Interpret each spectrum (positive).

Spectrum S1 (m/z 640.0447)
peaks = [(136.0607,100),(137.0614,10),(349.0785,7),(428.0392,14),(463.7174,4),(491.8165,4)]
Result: [M+H]+ of C15H24N5O17P3; a weak lead is Nc1ncnc2c1ncn2C1OC(COP(=O)(O)OP(=O)(O)OCC(O)C(O)C(O)C=O)C(O)C1OP(=O)(O)O or something close to it. (p = 0.52). Elutes at 353 s.
Assigned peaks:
- 136.0607 C4H10NO4+
Candidates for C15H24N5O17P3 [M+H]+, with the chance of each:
- Nc1ncnc2c1ncn2C1OC(COP(=O)(O)OP(=O)(O)OCC(O)C(O)C(O)C=O)C(O)C1OP(=O)(O)O, p=7%
- Nc1ncnc2c1ncn2C1OC(COP(=O)(O)OP(=O)(O)OCC2OC(O)C(O)C2O)C(O)C1OP(=O)(O)O, p=5%
- ADP-ribose 2'-phosphate, Nc1ncnc2c1ncn2C1OC(COP(=O)(O)OP(=O)(O)OC2OC(CO)C(O)C2O)C(O)C1OP(=O)(O)O, p=3%
- not listed, p=85%

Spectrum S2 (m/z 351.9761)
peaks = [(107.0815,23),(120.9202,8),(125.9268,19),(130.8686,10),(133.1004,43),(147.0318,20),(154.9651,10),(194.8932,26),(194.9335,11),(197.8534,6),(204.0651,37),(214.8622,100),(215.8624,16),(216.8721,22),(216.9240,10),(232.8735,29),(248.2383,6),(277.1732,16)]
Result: Reads as inorganic or metal-containing ion. (p = 0.65). Elutes at 864 s.

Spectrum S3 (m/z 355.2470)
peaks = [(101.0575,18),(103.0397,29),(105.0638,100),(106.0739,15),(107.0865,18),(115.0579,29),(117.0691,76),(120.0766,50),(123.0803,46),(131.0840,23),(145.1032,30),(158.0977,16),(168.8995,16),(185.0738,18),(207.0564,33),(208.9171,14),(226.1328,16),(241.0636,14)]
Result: Ion formula probably C20H35O5+. This scan alone may not settle the call. Some main peaks are unassigned, so the spectrum may be mixed. Elutes at 1728 s.

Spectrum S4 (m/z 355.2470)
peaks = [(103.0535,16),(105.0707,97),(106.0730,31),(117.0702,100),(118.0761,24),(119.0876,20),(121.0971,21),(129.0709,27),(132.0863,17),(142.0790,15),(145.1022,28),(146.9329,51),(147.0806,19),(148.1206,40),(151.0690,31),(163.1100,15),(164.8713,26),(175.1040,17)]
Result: Ion formula probably C20H35O5+. Some main peaks are unassigned, so the spectrum may be mixed. Elutes at 1758 s.

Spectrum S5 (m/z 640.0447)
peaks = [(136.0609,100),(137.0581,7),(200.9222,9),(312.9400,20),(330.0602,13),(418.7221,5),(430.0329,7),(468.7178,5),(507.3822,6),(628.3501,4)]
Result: Ion formula probably C15H25N5O17P3+. (p = 0.57). Elutes at 568 s.
Assigned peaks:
- 430.0329 C13H14N5O8P2+
- 136.0609 C4H10NO4+

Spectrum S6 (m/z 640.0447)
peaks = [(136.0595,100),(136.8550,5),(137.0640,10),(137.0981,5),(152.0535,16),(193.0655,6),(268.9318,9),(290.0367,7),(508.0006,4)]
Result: [M+H]+ of C15H24N5O17P3; a weak lead is Nc1ncnc2c1ncn2C1OC(COP(=O)(O)OP(=O)(O)OCC(O)C(O)C(O)C=O)C(O)C1OP(=O)(O)O or something close to it. (p = 0.52). Elutes at 607 s.
Candidates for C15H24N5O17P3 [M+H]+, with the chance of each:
- Nc1ncnc2c1ncn2C1OC(COP(=O)(O)OP(=O)(O)OCC(O)C(O)C(O)C=O)C(O)C1OP(=O)(O)O, p=6%
- Nc1ncnc2c1ncn2C1OC(COP(=O)(O)OP(=O)(O)OCC2OC(O)C(O)C2O)C(O)C1OP(=O)(O)O, p=5%
- ADP-ribose 2'-phosphate, Nc1ncnc2c1ncn2C1OC(COP(=O)(O)OP(=O)(O)OC2OC(CO)C(O)C2O)C(O)C1OP(=O)(O)O, p=3%
- not listed, p=86%

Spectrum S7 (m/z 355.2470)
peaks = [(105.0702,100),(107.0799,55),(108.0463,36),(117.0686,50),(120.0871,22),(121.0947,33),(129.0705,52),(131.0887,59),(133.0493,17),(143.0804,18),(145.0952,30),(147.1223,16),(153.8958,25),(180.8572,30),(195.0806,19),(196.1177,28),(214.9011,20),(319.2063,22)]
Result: Ion formula probably C20H35O5+. Some main peaks are unassigned, so the spectrum may be mixed. Elutes at 1607 s.

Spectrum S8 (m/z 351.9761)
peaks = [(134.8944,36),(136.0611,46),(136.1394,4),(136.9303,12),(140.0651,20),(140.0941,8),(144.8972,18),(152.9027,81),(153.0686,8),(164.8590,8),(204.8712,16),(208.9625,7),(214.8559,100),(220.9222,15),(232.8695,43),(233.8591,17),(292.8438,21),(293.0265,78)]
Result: Reads as inorganic or metal-containing ion. (p = 0.65). Elutes at 604 s.

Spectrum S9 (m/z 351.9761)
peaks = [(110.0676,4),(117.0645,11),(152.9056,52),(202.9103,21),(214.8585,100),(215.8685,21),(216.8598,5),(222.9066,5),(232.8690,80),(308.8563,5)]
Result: Reads as inorganic or metal-containing ion. (p = 0.80). Elutes at 253 s.

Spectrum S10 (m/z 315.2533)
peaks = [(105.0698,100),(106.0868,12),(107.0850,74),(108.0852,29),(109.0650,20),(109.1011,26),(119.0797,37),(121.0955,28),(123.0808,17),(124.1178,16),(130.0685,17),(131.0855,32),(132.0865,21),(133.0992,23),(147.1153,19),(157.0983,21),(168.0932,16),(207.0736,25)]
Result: Ion formula probably C18H35O4+. Elutes at 2064 s.

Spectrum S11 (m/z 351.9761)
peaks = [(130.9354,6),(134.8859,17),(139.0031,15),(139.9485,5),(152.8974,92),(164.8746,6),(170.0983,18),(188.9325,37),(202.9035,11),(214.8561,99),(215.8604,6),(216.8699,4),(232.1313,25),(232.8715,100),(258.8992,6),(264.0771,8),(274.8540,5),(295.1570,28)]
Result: Reads as inorganic or metal-containing ion. (p = 0.80). Elutes at 727 s.

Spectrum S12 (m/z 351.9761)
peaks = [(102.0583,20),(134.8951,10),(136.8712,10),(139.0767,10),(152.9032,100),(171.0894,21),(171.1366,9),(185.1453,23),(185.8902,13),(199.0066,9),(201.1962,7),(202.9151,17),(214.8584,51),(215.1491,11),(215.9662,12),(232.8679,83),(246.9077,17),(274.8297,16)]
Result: Reads as inorganic or metal-containing ion. (p = 0.65). Elutes at 770 s.

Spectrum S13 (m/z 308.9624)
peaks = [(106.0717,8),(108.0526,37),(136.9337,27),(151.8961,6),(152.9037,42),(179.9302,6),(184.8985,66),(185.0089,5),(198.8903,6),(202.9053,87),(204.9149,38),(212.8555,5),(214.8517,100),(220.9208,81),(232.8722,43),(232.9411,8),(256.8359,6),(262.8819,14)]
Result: Reads as inorganic or metal-containing ion. (p = 0.65). Elutes at 299 s.

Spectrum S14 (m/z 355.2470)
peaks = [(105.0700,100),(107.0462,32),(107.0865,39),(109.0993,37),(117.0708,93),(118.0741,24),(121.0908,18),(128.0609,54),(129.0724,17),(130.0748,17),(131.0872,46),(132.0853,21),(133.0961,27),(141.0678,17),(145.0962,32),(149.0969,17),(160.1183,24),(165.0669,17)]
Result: Composition C20H35O5+; not identified further. Some main peaks are unassigned, so the spectrum may be mixed. Elutes at 1674 s.

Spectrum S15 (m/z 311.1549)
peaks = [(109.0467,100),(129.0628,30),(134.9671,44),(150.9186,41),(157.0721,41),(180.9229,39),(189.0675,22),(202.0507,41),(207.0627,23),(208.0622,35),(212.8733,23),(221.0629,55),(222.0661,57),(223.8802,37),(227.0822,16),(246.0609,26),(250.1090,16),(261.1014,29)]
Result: Ion formula probably C19H20FN2O+. Some main peaks are unassigned, so the spectrum may be mixed. Elutes at 973 s.

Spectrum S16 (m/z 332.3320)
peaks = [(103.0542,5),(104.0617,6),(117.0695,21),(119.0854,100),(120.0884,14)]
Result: [M]+ of C23H42N; a weak lead is dodecyl-[(4-ethylphenyl)methyl]-dimethylazanium, CCCCCCCCCCCC[N+](C)(C)Cc1ccc(CC)cc1 or something close to it. (p = 0.58). Elutes at 2072 s.
Assigned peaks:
- 119.0854 C9H11+
- 117.0695 C9H9+
- 103.0542 C8H7+
Candidates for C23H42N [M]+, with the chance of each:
- dodecyl-[(4-ethylphenyl)methyl]-dimethylazanium, CCCCCCCCCCCC[N+](C)(C)Cc1ccc(CC)cc1, p=58%
- not listed, p=42%

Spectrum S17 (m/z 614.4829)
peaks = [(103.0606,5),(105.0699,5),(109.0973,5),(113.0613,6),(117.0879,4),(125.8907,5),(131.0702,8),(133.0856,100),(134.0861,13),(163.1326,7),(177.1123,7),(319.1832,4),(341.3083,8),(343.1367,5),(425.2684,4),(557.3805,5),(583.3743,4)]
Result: Ion formula probably C31H68NO10+. (p = 0.57). Elutes at 2236 s.
Assigned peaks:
- 177.1123 C8H17O4+
- 163.1326 C8H19O3+
- 133.0856 C6H13O3+
- 131.0702 C6H11O3+
- 105.0699 C8H9+
Candidates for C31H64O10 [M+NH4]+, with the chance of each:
- CCCCCCCCCCCCCOCCOCCOCCOCCOCCOCCOCCOCCOCCO, p=19%
- CC(C)CCCCCCCCCCOCCOCCOCCOCCOCCOCCOCCOCCOCCO, p=4%
- not listed, p=77%

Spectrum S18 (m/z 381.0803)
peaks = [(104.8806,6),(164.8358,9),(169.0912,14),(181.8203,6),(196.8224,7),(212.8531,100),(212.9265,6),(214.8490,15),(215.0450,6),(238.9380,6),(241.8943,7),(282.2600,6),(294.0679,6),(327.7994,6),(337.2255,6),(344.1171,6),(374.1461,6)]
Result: Reads as inorganic or metal-containing ion. (p = 0.65). Elutes at 126 s.

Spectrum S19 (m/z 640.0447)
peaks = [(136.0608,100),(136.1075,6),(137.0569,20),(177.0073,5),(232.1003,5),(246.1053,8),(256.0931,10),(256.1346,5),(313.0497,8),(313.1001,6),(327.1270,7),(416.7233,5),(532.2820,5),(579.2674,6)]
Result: Ion formula probably C15H25N5O17P3+. (p = 0.59). Elutes at 637 s.
Assigned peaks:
- 313.1001 C8H17N4O9+
- 313.0497 C14H10N4O3P+
- 256.0931 C10H14N3O5+
- 177.0073 C4H6N2O4P+
- 137.0569 C3H9N2O4+
- 136.0608 C4H10NO4+

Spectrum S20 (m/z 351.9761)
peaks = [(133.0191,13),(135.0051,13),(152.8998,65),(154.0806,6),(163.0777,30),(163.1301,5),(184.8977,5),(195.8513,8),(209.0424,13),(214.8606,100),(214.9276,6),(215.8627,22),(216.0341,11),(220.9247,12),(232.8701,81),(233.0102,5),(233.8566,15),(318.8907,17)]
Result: Reads as inorganic or metal-containing ion. (p = 0.65). Elutes at 504 s.

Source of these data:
Mass spectrometer: 6530 QTOF
Sample metadata: run type: blank
Title: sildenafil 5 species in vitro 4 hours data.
Keywords: sildeanfil, meatoblism, 5 speicis
